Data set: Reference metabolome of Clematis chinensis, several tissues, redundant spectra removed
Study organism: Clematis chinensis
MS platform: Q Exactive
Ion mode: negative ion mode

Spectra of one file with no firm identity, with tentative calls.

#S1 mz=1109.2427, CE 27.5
# VERY STRONG (over 50%)
229.014 / 285.041 [C15H9O6-] / 339.051 [C18H11O7-]
# STRONG (15 to 50%)
109.030 [C6H5O2-] / 147.045 [C9H7O2-] / 159.045 [C10H7O2-] / 267.066 [C16H11O4-] / 277.051 [C17H9O4-] / 295.061 [C17H11O5-] / 603.172 / 647.162 [C30H31O16-] / 1109.242 [C51H49O28- precursor]
# MEDIUM (4 to 15%)
157.029 / 229.049 / 269.082 [C16H13O4-] / 293.046 [C17H9O5-] / 769.183 [C33H37O21-] / 1065.253 [C50H49O26-]
Result: Tentative composition C51H49O28-.

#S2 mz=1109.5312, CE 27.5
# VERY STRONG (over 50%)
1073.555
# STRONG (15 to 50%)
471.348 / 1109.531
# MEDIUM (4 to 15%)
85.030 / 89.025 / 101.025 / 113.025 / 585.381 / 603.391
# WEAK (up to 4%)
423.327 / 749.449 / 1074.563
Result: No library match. No confident formula. Precursor loses HCl to 1073.555. Small ions: 101.025 C4H5O3-.

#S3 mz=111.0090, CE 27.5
# VERY STRONG (over 50%)
78.959 / 83.014 [C4H3O2-] / 111.009 [C5H3O3- precursor]
# STRONG (15 to 50%)
55.019 [C3H3O-] / 67.019 [C4H3O-]
# WEAK (up to 4%)
83.050
Result: Ion C5H3O3-, likely [M-H]- of C5H4O3; structure open.
Chance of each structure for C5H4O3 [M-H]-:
  3-hydroxy-2H-pyran-2-one, O=c1occcc1O (30%)
  5-hydroxyfuran-2-carbaldehyde, O=Cc1ccc(O)o1 (11%)
  3-hydroxyfuran-2-carbaldehyde, O=Cc1occc1O (6%)
  5-hydroxypyran-2-one, O=c1ccc(O)co1 (5%)
  5-hydroxycyclopent-3-ene-1,2-dione, O=C1C=CC(O)C1=O (in silico) (3%)
  not listed (45%)

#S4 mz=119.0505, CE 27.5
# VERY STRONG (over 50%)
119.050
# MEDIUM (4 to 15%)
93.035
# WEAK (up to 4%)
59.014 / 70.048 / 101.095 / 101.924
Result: Ion C8H7O-, likely [M-H]- of C8H8O; structure open.

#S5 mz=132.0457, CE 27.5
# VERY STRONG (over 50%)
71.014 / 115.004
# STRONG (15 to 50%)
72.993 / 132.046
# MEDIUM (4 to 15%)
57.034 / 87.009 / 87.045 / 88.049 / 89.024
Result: Tentative composition C8H6NO-. Much of the strong signal is not assigned to this ion.

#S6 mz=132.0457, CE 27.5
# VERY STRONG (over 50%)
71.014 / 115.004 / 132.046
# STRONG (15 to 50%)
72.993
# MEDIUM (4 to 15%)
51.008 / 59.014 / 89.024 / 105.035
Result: Tentative composition C8H6NO-. Much of the strong signal is not assigned to this ion.

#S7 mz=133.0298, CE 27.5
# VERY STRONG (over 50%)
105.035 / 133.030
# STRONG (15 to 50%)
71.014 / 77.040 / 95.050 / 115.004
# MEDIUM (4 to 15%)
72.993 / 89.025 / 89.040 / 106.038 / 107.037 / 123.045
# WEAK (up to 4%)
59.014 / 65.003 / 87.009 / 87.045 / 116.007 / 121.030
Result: Ion C8H5O2-, likely [M-H]- of C8H6O2; structure open.

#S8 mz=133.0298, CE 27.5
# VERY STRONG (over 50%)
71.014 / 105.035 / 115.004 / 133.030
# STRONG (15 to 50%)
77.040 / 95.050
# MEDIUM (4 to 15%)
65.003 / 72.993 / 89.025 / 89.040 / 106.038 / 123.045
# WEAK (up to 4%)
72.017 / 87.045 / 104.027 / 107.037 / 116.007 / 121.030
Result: Ion C8H5O2-, likely [M-H]- of C8H6O2; structure open.

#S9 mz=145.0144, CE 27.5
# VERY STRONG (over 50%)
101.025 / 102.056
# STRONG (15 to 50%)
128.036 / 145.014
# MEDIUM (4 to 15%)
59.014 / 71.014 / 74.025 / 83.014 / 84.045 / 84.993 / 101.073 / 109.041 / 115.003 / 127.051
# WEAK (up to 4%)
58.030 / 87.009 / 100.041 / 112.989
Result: Composition C5H5O5-; not identified further. Much of the strong signal is not assigned to this ion.

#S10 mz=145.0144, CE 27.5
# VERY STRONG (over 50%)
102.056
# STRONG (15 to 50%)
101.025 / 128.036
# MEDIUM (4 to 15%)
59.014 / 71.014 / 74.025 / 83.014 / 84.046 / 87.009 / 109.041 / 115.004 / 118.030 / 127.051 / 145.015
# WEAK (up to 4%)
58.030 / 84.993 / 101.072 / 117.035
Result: Composition C5H5O5-; not identified further. Much of the strong signal is not assigned to this ion.

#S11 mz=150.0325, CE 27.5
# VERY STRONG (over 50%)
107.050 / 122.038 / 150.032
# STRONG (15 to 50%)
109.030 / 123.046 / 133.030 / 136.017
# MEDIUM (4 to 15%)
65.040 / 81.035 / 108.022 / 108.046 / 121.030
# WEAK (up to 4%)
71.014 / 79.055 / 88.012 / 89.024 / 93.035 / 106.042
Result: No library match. No confident formula. Precursor loses CO to 122.038. Small ions: 109.030 C6H5O2-, 81.035 C5H5O-.

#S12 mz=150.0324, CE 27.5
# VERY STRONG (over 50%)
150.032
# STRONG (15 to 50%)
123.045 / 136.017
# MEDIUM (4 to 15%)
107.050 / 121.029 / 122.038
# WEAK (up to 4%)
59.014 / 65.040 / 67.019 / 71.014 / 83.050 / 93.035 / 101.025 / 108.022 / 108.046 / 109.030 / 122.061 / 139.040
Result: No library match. No confident formula. Precursor loses CO to 122.038, C2H2O to 108.022. Small ions: 109.030 C6H5O2-, 93.035 C6H5O-, 83.050 C5H7O-, 71.014 C3H3O2-, 67.019 C4H3O-, 59.014 C2H3O2-.

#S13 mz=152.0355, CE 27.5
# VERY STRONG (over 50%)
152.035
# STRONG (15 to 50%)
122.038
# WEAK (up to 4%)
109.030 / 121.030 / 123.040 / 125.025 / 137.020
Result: Composition C7H6NO3-; not identified further.

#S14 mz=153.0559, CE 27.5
# VERY STRONG (over 50%)
123.045 [C7H7O2-]
# MEDIUM (4 to 15%)
66.035 / 109.030 [C6H5O2-] / 124.049 / 153.056 [C8H9O3- precursor]
# WEAK (up to 4%)
95.051 / 122.037
Result: Tentatively Hydroxytyrosol, OCCc1ccc(O)c(O)c1 (C8H10O3, [M-H]-). Class: Phenols.
Chance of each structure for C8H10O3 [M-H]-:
  Hydroxytyrosol, OCCc1ccc(O)c(O)c1 (68%)
  5-hydroxy-2-oxabicyclo[3.3.1]non-7-en-6-one, O=C1C=CC2CC1(O)CCO2 (6%)
  4-hydroxy-4-(2-hydroxyethyl)cyclohexa-2,5-dien-1-one, O=C1C=CC(O)(CCO)C=C1 (4%)
  not listed (22%)

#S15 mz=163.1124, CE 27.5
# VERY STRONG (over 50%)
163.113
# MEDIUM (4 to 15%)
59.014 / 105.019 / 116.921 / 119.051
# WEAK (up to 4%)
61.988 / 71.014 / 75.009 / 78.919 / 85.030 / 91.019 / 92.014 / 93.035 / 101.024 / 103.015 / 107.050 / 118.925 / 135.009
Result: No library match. No confident formula.

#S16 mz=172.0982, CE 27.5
# VERY STRONG (over 50%)
130.088 [C6H12NO2-]
# MEDIUM (4 to 15%)
172.098 [C8H14NO3- precursor]
# WEAK (up to 4%)
93.034 / 128.108 / 131.091 / 144.046
Result: [M-H]- of C8H15NO3; a weak lead is N-acetyl-l-leucine, CC(=O)NC(CC(C)C)C(=O)O or something close to it. Class: Carboxylic acids and derivatives.
Chance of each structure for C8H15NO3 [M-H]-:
  N-acetyl-l-leucine, CC(=O)NC(CC(C)C)C(=O)O (52%)
  N-Acetyl-allo-isoleucine, CCC(C)C(NC(C)=O)C(=O)O (19%)
  not listed (29%)

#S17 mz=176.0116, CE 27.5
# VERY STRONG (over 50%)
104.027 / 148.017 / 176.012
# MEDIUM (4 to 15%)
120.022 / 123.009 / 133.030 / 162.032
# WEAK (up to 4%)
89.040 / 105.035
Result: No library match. Formula candidates: C6H7ClNO3- 0.53. Top candidate: [M-H]- of C6H8ClNO3. Assuming C6H7ClNO3-: main product ions: 148.017 C5H7ClNO2-, 120.022 C4H7ClNO-, 104.027 C4H7ClN-. Precursor loses CO to 148.017.

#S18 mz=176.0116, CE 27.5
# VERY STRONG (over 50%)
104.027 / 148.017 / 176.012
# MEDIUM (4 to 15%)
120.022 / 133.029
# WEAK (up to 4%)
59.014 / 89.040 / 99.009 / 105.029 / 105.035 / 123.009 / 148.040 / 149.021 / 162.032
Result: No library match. Formula candidates: C6H7ClNO3- 0.55. Top candidate: [M-H]- of C6H8ClNO3. Assuming C6H7ClNO3-: fragments: 148.017 C5H7ClNO2-, 120.022 C4H7ClNO-, 104.027 C4H7ClN-. Precursor loses CO to 148.017.

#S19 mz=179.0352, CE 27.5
# VERY STRONG (over 50%)
135.045 [C8H7O2-]
# MEDIUM (4 to 15%)
134.038 / 179.035 [C9H7O4- precursor]
# WEAK (up to 4%)
136.049
Result: Likely Caffeic acid, O=C(O)C=Cc1ccc(O)c(O)c1 (C9H8O4, [M-H]-). Class: Cinnamic acids and derivatives.
Chance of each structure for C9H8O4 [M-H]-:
  Caffeic acid, O=C(O)C=Cc1ccc(O)c(O)c1 (87%)
  not listed (13%)

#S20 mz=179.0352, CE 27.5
# VERY STRONG (over 50%)
135.045 [C8H7O2-]
# MEDIUM (4 to 15%)
134.038 / 136.049 / 179.035 [C9H7O4- precursor]
# WEAK (up to 4%)
59.014 / 107.051
Result: Likely Caffeic acid, O=C(O)C=Cc1ccc(O)c(O)c1 (C9H8O4, [M-H]-). Class: Cinnamic acids and derivatives.
Chance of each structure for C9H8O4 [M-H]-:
  Caffeic acid, O=C(O)C=Cc1ccc(O)c(O)c1 (87%)
  not listed (13%)

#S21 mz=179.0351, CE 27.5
# VERY STRONG (over 50%)
135.045 [C8H7O2-]
# MEDIUM (4 to 15%)
134.038 [C8H6O2-•] / 136.049 / 179.035 [C9H7O4- precursor]
# WEAK (up to 4%)
59.014 / 107.050
Result: Likely Caffeic acid, O=C(O)C=Cc1ccc(O)c(O)c1 (C9H8O4, [M-H]-).
Chance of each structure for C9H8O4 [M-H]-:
  Caffeic acid, O=C(O)C=Cc1ccc(O)c(O)c1 (88%)
  not listed (12%)

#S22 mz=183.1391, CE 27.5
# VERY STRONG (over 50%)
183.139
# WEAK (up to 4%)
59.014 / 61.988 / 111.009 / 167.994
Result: Composition C11H19O2-; not identified further.

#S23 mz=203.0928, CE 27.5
# VERY STRONG (over 50%)
59.014 [C2H3O2-] / 141.071
# STRONG (15 to 50%)
159.082
# MEDIUM (4 to 15%)
131.087 / 143.071 [C7H11O3-] / 157.066 / 159.046 / 174.992 / 188.048
# WEAK (up to 4%)
99.082 / 113.025 / 142.075 / 143.051 / 145.030 / 147.045 / 160.977 / 161.097 / 185.061
Result: Tentative composition C9H15O5-.

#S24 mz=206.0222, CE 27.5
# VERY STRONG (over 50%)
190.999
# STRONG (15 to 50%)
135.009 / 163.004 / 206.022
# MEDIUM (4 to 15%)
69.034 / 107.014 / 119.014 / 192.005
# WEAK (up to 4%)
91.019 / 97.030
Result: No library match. Formula candidates: C6H9NO5P- 0.85. Top candidate: [M-H]- of C6H10NO5P.

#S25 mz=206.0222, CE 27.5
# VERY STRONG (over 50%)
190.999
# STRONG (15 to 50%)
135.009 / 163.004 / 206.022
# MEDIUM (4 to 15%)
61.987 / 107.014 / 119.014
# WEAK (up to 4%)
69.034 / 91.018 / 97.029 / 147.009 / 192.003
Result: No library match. Formula candidates: C6H9NO5P- 0.78. Top candidate: [M-H]- of C6H10NO5P.
